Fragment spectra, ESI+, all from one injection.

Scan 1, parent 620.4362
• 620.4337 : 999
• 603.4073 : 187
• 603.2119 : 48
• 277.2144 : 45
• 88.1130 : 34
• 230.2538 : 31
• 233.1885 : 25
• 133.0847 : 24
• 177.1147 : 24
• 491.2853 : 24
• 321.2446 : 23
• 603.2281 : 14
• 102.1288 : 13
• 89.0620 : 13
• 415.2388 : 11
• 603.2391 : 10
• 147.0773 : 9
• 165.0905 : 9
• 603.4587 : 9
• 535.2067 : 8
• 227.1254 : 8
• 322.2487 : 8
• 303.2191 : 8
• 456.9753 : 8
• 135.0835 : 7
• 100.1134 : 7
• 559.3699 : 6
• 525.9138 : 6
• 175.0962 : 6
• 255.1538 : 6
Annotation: Ion formula probably C32H62NO10+. (p = 0.56). RT 1.0 min.
Peak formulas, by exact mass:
- m/z 165.0905 C10H13O2+
- m/z 233.1885 C16H25O+
- m/z 277.2144 C18H29O2+
- m/z 321.2446 C20H33O3+
- m/z 491.2853 C24H43O10+ (loss of C8H19N)
- m/z 603.4073 C32H59O10+ (loss of NH3)
- m/z 620.4337 C32H62NO10+ precursor
Ranked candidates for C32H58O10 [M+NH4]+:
- CCCCCCCCc1ccc(OCCOCCOCCOCCOCCOCCOCCOCCOCCO)cc1 0.34
- something else 0.66

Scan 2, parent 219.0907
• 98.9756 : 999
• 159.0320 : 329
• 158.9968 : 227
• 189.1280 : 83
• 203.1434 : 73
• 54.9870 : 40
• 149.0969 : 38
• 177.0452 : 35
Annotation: Reads as metal adduct ion. (p = 0.71). RT 1.0 min.

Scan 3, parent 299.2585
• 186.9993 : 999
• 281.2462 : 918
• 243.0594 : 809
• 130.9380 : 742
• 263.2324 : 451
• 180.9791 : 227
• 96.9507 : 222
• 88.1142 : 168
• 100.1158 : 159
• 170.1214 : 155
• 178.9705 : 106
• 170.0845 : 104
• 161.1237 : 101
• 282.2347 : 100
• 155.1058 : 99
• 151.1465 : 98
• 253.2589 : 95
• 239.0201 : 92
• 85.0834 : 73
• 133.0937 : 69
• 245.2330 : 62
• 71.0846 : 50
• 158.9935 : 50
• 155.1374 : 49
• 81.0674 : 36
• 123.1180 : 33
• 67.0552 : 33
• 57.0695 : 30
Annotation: The ion is C18H35O3+. This scan alone may not settle the call. RT 1.0 min.

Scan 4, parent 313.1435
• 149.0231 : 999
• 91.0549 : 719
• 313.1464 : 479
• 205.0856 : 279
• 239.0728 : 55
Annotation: [M+H]+ of C19H20O4; probably Benzyl butyl phthalate, CCCCOC(=O)c1ccccc1C(=O)OCc1ccccc1 or a near isomer. Class: Benzene and substituted derivatives. (p = 0.81). RT 1.1 min.
Peak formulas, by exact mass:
- m/z 91.0549 C7H7+
- m/z 149.0231 C8H5O3+ (loss of C11H16O)
- m/z 205.0856 C12H13O3+ (loss of C7H8O)
- m/z 313.1464 C19H21O4+ precursor
Ranked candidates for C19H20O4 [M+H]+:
- Benzyl butyl phthalate, CCCCOC(=O)c1ccccc1C(=O)OCc1ccccc1 0.45
- something else 0.55

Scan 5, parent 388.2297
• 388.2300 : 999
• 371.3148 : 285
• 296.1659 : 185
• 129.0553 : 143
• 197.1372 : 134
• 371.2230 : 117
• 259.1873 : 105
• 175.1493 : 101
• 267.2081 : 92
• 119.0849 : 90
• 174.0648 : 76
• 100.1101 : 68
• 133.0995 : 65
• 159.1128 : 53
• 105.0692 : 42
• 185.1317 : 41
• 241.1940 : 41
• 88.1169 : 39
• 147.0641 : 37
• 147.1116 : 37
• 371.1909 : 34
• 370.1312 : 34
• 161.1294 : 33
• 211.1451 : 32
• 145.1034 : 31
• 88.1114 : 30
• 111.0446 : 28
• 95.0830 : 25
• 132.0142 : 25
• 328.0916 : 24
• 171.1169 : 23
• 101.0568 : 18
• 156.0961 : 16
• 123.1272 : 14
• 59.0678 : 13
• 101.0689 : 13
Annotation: Precursor loses C5H7NO3 to 259.1873. Low-mass fragments fit 171.1169 C13H15+, 88.1114 C5H14N+. No formula scored well. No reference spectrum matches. RT 1.1 min.

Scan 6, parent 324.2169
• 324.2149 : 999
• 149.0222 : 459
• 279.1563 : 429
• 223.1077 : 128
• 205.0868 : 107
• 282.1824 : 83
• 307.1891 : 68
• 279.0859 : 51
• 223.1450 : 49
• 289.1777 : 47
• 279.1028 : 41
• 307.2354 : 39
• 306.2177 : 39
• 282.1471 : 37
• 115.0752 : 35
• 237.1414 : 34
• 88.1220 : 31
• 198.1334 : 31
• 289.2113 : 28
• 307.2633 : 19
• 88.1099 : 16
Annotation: The ion is C18H30NO4+. This scan alone may not settle the call. RT 1.1 min.

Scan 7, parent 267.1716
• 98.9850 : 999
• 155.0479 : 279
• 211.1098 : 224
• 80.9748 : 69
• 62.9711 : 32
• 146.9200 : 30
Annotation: Precursor loses C4H8 to 211.1098. Candidate ion formulas, none certain: C12H28O4P+ (82% of fragment height); C17H24NaO+ (70% of fragment height). If right, neutral C12H27O4P, [M+H]+. If C12H28O4P+: fragment formulas: 211.1098 C8H20O4P+, 155.0479 C4H12O4P+, 98.9850 H4O4P+, 80.9748 H2O3P+. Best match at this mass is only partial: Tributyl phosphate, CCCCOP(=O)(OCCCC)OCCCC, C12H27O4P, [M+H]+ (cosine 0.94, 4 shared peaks). RT 1.1 min.

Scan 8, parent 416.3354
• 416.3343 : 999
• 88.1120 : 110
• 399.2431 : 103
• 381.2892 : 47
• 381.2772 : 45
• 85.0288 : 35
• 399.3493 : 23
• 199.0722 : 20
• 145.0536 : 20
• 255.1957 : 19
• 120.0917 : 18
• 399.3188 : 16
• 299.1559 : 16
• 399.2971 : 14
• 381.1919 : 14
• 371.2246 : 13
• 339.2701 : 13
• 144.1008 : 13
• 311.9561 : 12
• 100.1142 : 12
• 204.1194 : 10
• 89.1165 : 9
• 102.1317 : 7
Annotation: Low-mass fragments fit 88.1120 C5H14N+, 85.0288 C4H5O2+. No formula scored well. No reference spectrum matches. RT 1.1 min.

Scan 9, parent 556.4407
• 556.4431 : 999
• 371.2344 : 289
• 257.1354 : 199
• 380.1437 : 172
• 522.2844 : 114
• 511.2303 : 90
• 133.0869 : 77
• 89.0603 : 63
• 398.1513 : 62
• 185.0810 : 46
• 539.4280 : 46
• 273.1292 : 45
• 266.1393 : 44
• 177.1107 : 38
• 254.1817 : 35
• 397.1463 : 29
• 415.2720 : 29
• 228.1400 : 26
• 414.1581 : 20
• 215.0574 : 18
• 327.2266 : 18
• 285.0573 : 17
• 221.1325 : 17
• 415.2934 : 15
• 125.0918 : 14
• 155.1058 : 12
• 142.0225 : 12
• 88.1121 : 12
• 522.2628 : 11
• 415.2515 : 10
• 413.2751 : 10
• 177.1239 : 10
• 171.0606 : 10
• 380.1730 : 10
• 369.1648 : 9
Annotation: Ion formula probably C28H62NO9+. This scan alone may not settle the call. RT 1.1 min.

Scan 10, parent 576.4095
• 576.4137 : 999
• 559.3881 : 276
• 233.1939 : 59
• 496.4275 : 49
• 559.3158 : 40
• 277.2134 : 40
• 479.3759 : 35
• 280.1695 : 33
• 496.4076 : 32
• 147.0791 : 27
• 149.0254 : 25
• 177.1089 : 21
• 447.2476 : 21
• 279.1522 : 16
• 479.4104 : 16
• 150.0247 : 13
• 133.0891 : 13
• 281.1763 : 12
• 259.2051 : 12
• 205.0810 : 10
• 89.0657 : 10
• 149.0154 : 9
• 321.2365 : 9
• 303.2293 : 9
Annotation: Ion C30H58NO9+, likely [M+NH4]+ of C30H54O9; structure open. This scan alone may not settle the call. (p = 0.91). RT 1.1 min.
Peak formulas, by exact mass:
- m/z 259.2051 C18H27O+
- m/z 280.1695 C19H22NO+
- m/z 281.1763 C16H25O4+
- m/z 479.3759 C29H51O5+ (loss of CH7NO4)
- m/z 559.3881 C30H55O9+ (loss of NH3)
- m/z 576.4137 C30H58NO9+ precursor
Ranked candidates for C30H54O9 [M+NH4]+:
- Anapoe-X-114, CC(C)(C)CC(C)(C)c1ccc(OCCOCCOCCOCCOCCOCCOCCOCCO)cc1 0.40
- CCCCCCCCc1ccc(OCCOCCOCCOCCOCCOCCOCCOCCO)cc1 0.26
- something else 0.34

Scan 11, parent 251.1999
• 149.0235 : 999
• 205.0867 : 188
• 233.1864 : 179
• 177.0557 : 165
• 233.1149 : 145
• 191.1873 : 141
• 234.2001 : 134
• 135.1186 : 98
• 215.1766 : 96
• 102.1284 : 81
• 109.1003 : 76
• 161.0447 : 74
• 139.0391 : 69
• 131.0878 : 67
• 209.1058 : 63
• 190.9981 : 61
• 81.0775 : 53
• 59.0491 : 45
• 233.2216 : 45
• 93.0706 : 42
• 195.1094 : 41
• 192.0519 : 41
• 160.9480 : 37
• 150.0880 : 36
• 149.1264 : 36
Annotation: The ion is C16H27O2+. This scan alone may not settle the call. Much of the strong signal is not assigned to this ion. RT 1.2 min.

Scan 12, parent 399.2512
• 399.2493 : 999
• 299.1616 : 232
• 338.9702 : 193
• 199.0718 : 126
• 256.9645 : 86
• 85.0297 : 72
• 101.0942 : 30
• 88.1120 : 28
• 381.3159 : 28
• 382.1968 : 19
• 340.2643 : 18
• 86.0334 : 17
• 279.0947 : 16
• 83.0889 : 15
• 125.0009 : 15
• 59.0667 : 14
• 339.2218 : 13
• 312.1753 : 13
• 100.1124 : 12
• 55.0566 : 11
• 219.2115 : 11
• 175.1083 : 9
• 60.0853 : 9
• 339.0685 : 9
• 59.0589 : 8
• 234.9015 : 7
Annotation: [M+H]+ of C18H39O7P, probably Tri(butoxyethyl)phosphate, CCCCOCCOP(=O)(OCCOCCCC)OCCOCCCC. Class: Organic phosphoric acids and derivatives. (p = 0.82). RT 1.2 min.
Peak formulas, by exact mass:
- m/z 85.0297 C4H5O2+
- m/z 125.0009 C2H6O4P+
- m/z 199.0718 C6H16O5P+
- m/z 219.2115 C16H27+ (loss of C2H13O7P)
- m/z 299.1616 C12H28O6P+ (piece *OP(=O)(OCCOCCCC)OCCOCCCC)
- m/z 399.2493 C18H40O7P+ precursor
Ranked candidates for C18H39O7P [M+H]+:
- Tri(butoxyethyl)phosphate, CCCCOCCOP(=O)(OCCOCCCC)OCCOCCCC 0.82
- something else 0.18

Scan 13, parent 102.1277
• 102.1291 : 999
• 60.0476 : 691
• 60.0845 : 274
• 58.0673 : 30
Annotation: Ion formula probably C6H16N+. RT 1.2 min.

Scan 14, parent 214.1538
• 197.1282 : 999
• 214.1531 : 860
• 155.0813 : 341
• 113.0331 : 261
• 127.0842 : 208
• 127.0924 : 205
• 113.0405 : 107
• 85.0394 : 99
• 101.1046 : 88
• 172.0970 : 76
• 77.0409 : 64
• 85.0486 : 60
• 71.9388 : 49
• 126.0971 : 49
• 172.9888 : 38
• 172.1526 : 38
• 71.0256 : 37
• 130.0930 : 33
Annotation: Precursor loses NH3 to 197.1282, C3H9N to 155.0813. Candidate ion formulas, none certain: C10H20N3O2+ (30% of fragment height). If right, neutral C10H19N3O2, [M+H]+. If C10H20N3O2+: fragments: 197.1282 C10H17N2O2+, 155.0813 C7H11N2O2+, 85.0394 C3H5N2O+. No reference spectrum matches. RT 1.2 min.

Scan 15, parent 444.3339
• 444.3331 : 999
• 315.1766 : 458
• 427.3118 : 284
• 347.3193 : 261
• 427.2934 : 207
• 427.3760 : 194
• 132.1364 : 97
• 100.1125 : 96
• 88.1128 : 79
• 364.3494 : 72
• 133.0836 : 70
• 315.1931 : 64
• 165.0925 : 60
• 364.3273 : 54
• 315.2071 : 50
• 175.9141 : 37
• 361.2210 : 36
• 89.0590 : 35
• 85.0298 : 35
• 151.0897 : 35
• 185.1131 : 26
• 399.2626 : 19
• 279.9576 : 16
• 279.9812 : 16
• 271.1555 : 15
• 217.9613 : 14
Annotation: The ion is C24H46NO6+. This scan alone may not settle the call. RT 1.3 min.

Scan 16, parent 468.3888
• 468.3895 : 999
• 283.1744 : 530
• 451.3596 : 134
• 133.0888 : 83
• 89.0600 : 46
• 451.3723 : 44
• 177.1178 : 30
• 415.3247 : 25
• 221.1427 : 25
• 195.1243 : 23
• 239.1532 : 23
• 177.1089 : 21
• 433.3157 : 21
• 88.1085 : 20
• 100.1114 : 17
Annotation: Ion formula probably C24H54NO7+. The call may need more than this one scan. (p = 0.67). RT 1.3 min.
Peak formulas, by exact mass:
- m/z 195.1243 C8H19O5+
- m/z 283.1744 C12H27O7+ (loss of C12H27N)
- m/z 468.3895 C24H54NO7+ precursor

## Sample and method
Species: Mus musculus
Study design: Lipidomics of plasma, kidney, sciatic nerve and retina from control (db/m) and diabetic (db/db) mice. The study compares diabetic with control animals within each tissue to look at microvascular complications.
Enos background: +/+
Genotype: db/db
Health: diabetic
Material: retina
Study: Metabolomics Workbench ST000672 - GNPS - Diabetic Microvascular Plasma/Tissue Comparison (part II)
